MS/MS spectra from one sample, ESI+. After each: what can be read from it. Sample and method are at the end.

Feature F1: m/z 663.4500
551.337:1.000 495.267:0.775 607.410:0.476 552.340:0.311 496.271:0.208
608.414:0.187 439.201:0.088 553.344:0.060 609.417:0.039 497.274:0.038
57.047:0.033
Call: Best ion formula, uncertain: C42H64O4P+. Another ion of the same compound would help confirm this. tR 716 s.

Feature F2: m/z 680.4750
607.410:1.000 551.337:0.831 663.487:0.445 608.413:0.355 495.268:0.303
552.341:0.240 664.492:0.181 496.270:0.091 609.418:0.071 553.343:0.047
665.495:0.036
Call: Best ion formula, uncertain: C42H67NO4P+. A better scan would help confirm this. tR 719 s.

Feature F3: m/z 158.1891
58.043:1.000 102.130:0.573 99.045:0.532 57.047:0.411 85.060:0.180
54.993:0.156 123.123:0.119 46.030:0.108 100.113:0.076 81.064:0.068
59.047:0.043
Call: Best ion formula, uncertain: C10H24N+. Some main peaks are unassigned, so the spectrum may be mixed. tR 732 s.

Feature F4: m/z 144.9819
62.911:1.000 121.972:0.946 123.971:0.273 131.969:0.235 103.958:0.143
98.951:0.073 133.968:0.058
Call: Reads as inorganic or metal-containing ion. (p = 0.80). tR 745 s.

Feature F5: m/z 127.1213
72.069:1.000 55.029:0.511(C2H3N2+ loss of C5H12) 57.047:0.365 60.024:0.151 69.056:0.130
46.030:0.122 82.059:0.060 86.092:0.059 99.093:0.056(C5H11N2+ loss of C2H4)
Call: Ion C7H15N2+, likely [M+H]+ of C7H14N2; structure open. (p = 0.75). tR 750 s.

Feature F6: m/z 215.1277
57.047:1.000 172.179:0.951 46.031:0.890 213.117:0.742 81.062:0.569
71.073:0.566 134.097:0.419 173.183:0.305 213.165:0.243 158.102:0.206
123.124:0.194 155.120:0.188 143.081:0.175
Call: Small ions: 143.081 C6H11N2O2+, 134.097 C9H12N+. tR 774 s.

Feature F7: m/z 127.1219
72.069:1.000 55.029:0.497(C2H3N2+ loss of C5H12) 57.047:0.269 69.057:0.155 60.024:0.145
46.030:0.127 82.059:0.087 99.093:0.046 83.080:0.032
Call: Ion C7H15N2+, likely [M+H]+ of C7H14N2; structure open. (p = 0.75). tR 779 s.

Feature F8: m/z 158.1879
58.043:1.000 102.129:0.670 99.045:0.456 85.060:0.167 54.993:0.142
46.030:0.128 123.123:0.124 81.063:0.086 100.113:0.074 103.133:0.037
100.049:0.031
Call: Best ion formula, uncertain: C10H24N+. Some main peaks are unassigned, so the spectrum may be mixed. tR 784 s.

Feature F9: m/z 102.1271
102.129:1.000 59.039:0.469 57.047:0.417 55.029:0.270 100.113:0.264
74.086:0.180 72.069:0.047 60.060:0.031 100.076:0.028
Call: Best ion formula, uncertain: C6H16N+. A better scan would help confirm this. Some main peaks are unassigned, so the spectrum may be mixed. tR 786 s.

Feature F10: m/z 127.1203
72.069:1.000 55.029:0.444(C2H3N2+ loss of C5H12) 60.024:0.209 57.047:0.201 69.056:0.132
99.093:0.089(C5H11N2+ loss of C2H4) 46.031:0.080 86.092:0.070 82.059:0.059 108.083:0.034
Call: Ion C7H15N2+, likely [M+H]+ of C7H14N2; structure open. (p = 0.75). tR 797 s.

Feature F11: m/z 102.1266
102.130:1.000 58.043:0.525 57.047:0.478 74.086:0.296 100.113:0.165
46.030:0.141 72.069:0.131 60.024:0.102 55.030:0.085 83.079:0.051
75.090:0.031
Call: Small ions: 100.113 C6H14N+. tR 813 s.

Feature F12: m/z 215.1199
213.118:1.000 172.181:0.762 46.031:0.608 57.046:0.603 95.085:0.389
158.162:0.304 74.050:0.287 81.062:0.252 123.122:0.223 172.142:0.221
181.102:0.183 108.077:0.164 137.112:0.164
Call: Small ions: 57.046 C2H5N2+. tR 814 s.

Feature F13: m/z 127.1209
72.069:1.000 55.029:0.499(C2H3N2+ loss of C5H12) 57.047:0.396 69.057:0.180 60.024:0.162
82.059:0.088 46.030:0.077 54.009:0.046 99.092:0.035
Call: Ion C7H15N2+, likely [M+H]+ of C7H14N2; structure open. (p = 0.75). tR 818 s.

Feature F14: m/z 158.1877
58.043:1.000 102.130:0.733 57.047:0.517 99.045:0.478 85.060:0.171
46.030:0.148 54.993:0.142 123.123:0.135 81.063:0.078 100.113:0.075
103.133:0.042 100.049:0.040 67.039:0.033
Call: Best ion formula, uncertain: C10H24N+. Some main peaks are unassigned, so the spectrum may be mixed. tR 821 s.

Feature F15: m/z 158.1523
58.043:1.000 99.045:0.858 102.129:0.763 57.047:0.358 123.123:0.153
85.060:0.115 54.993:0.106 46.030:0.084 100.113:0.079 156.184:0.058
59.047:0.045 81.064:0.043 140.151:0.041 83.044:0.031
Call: Small ions: 100.113 C6H14N+. tR 831 s.

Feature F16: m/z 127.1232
72.069:1.000 55.029:0.458(C2H3N2+ loss of C5H12) 57.047:0.275 60.024:0.171 69.056:0.138
86.092:0.100 82.059:0.086 99.092:0.065(C5H11N2+ loss of C2H4) 71.049:0.051 46.031:0.049
Call: Best ion formula, uncertain: C7H15N2+. (p = 0.67). tR 834 s.

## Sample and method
Sample origin: Taonia atomaria
Instrument: LCMS-qTOF
Preparation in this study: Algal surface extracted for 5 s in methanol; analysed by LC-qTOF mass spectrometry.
Study design: Surface metabolites of the brown alga Taonia atomaria were extracted by a brief methanol dip as part of the EMBRC-France EMPREINTES project.
Material: algal surface extract
Extract: methanol, 5 s surface dip
Data set: Taonia atomaria EMPREINTES project
Accession: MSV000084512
